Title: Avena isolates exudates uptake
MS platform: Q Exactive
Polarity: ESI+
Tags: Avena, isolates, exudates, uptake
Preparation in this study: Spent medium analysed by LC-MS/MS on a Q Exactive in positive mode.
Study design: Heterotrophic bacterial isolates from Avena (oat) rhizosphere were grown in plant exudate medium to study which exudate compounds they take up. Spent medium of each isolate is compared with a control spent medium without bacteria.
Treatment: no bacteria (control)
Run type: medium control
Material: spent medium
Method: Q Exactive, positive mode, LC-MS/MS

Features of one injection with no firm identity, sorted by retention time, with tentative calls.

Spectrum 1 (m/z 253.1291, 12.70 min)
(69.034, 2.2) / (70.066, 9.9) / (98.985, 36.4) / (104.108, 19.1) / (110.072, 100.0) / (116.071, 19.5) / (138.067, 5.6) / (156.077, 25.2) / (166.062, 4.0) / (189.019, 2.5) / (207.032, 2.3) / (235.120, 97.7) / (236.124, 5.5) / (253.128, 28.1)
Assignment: Small ions: 156.077 C6H10N3O2+, 138.067 C6H8N3O+, 116.071 C5H10NO2+, 104.108 C5H14NO+, 70.066 C4H8N+.

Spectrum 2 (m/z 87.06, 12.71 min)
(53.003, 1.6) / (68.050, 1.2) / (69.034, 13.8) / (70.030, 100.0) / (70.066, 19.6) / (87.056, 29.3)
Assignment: Unknown.

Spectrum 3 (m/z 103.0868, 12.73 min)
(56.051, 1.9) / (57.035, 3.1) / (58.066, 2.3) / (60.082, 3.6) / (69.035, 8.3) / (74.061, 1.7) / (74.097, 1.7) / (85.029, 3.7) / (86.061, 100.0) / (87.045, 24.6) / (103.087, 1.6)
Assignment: Small ions: 86.061 C4H8NO+.

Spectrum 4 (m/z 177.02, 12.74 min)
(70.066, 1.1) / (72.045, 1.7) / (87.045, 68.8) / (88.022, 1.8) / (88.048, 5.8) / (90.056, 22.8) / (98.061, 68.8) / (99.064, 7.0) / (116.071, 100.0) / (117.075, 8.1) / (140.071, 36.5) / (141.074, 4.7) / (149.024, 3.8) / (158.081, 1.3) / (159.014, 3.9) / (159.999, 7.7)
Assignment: Small ions: 98.061 C5H8NO+.

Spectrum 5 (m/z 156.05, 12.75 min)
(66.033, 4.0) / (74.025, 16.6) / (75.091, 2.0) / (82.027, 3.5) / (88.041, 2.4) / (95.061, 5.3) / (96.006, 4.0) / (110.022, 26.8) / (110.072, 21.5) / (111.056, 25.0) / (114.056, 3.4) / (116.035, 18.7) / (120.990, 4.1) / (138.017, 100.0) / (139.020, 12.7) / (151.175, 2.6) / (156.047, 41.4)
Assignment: Unassigned.

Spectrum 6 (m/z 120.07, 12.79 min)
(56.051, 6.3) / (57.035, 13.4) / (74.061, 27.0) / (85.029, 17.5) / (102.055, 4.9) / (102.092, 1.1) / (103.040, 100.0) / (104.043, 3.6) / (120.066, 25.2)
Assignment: Unassigned.

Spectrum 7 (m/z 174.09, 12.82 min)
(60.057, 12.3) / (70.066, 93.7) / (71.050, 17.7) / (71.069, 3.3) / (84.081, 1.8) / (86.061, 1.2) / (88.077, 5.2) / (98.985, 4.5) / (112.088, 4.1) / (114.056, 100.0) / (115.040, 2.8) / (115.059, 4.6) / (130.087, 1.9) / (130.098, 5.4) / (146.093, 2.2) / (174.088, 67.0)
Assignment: Small ions: 88.077 C4H10NO+, 71.050 C4H7O+, 70.066 C4H8N+.

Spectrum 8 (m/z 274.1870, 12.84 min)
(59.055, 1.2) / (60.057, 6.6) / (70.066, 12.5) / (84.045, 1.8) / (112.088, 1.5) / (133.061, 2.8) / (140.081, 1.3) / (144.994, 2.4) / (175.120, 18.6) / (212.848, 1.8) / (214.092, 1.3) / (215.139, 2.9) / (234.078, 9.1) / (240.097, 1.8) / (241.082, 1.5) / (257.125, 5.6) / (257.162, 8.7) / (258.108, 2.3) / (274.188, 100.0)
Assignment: Small ions: 70.066 C4H8N+.
